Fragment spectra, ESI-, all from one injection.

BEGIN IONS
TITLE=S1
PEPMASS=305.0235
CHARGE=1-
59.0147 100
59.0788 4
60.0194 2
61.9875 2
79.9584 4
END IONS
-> Probably not a sample metabolite as such: salt cluster ion, C8H12O8Na3-. Estimated probability 0.97. Elutes at 10.7 min. CE 35.

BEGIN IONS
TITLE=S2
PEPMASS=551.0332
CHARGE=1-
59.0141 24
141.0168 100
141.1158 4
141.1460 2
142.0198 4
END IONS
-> Probably not a sample metabolite as such: salt cluster ion, C14H21O14Na6-. Estimated probability 0.94. Elutes at 10.7 min. CE 35.

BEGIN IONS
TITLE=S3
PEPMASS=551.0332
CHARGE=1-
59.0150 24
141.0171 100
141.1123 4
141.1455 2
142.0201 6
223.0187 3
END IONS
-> Probably not a sample metabolite as such: salt cluster ion, C14H21O14Na6-. Estimated probability 0.94. Elutes at 11.2 min. CE 35.

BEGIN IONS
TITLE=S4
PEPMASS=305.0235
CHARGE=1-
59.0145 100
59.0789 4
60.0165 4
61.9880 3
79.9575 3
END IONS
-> Probably not a sample metabolite as such: salt cluster ion, C8H12O8Na3-. Estimated probability 0.97. Elutes at 11.8 min. CE 35.

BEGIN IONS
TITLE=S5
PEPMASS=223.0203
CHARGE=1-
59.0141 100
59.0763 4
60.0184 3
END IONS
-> Tentative formulas, best first: C5H7N2O8- 0.47; C7H12O4PS- 0.34. Elutes at 11.0 min. CE 35.

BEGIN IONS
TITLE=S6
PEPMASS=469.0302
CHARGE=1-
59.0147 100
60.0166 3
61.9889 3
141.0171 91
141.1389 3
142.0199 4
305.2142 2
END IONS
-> Probably not a sample metabolite as such: salt cluster ion, C12H18O12Na5-. Estimated probability 0.61. Elutes at 10.9 min. CE 35.

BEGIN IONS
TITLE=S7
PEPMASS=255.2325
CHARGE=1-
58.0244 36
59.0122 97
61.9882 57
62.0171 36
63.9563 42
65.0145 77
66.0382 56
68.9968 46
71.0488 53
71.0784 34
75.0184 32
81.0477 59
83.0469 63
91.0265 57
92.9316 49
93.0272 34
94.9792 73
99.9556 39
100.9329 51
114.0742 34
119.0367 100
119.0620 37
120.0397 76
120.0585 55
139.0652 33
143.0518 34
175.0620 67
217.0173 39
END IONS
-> Tentative composition C16H31O2-. Much of the strong signal is not assigned to this ion. Elutes at 11.2 min. CE 35.

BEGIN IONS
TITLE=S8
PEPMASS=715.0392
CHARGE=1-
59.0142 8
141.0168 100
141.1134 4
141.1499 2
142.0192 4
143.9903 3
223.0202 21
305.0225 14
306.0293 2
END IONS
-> Probably not a sample metabolite as such: salt cluster ion, C18H27O18Na8-. Estimated probability 0.56. Elutes at 11.5 min. CE 35.

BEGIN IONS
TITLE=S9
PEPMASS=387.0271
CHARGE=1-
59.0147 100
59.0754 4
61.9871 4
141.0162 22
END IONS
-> Probably not a sample metabolite as such: salt cluster ion, C10H15O10Na4-. Estimated probability 0.80. Elutes at 11.3 min. CE 35.

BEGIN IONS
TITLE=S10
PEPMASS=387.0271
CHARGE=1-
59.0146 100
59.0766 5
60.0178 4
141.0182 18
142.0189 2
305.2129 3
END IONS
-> Probably not a sample metabolite as such: salt cluster ion, C10H15O10Na4-. Estimated probability 0.80. Elutes at 10.8 min. CE 35.

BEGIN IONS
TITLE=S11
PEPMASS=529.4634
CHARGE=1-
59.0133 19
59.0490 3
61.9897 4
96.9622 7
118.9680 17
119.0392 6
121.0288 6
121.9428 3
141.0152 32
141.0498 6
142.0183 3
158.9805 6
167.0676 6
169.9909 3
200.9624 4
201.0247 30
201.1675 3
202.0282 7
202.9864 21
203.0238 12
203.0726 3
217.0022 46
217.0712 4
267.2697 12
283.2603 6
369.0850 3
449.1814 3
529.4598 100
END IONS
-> Fragments with one fitting formula: 59.0133 C2H3O2-. Elutes at 11.5 min. CE 35.

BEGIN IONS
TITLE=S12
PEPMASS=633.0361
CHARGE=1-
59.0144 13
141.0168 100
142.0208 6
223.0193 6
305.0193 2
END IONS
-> Probably not a sample metabolite as such: salt cluster ion, C16H24O16Na7-. Estimated probability 0.83. Elutes at 11.6 min. CE 35.

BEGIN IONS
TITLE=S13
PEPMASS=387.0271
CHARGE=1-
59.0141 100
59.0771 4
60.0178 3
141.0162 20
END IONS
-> Probably not a sample metabolite as such: salt cluster ion, C10H15O10Na4-. Estimated probability 0.80. Elutes at 11.8 min. CE 35.

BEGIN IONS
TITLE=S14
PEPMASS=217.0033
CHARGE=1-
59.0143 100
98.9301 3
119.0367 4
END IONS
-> Fragments with one fitting formula: 59.0143 C2H3O2-. Tentative formulas, best first: C4H11O6P2- 0.27. Elutes at 11.2 min. CE 35.

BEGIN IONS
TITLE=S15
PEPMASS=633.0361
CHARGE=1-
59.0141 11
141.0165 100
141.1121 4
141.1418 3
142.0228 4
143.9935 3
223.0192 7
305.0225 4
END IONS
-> Probably not a sample metabolite as such: salt cluster ion, C16H24O16Na7-. Estimated probability 0.83. Elutes at 11.1 min. CE 35.

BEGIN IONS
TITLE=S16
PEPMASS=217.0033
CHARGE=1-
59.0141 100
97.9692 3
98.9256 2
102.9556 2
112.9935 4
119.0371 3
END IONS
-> Fragments with one fitting formula: 59.0141 C2H3O2-. Tentative formulas, best first: C4H11O6P2- 0.51; C5H5N4O4S- 0.41. Top candidate: [M-H]- of C4H12O6P2. Elutes at 10.6 min. CE 35.

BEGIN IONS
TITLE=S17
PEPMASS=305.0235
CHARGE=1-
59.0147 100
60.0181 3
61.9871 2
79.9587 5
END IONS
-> Probably not a sample metabolite as such: salt cluster ion, C8H12O8Na3-. Estimated probability 0.97. Elutes at 11.3 min. CE 35.

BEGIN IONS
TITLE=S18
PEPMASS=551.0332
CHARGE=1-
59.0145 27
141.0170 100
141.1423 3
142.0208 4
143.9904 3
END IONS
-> Probably not a sample metabolite as such: salt cluster ion, C14H21O14Na6-. Estimated probability 0.94. Elutes at 11.7 min. CE 35.

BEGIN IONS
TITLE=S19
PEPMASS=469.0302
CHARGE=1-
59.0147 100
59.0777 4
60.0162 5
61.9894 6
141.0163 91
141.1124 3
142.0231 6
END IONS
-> Probably not a sample metabolite as such: salt cluster ion, C12H18O12Na5-. Estimated probability 0.61. Elutes at 11.4 min. CE 35.

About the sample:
Acquired on: Agilent 6530 QTOF
Sample metadata: run type: pooled QC; method: lipidomics, negative mode, reversed phase C18, Agilent 6530 QTOF; material: Blood (serum); chromatography: Reversed phase; Agilent ZORBAX Eclipse Plus C18 (50 x 2.1mm,1.8um); sample source: Serum
Dataset: A multi-omic census reveals obesity-associated microRNA miR-let-7 as novel instigator of adipose mitochondrial dysfunction and of intergenerational metabolic decline.
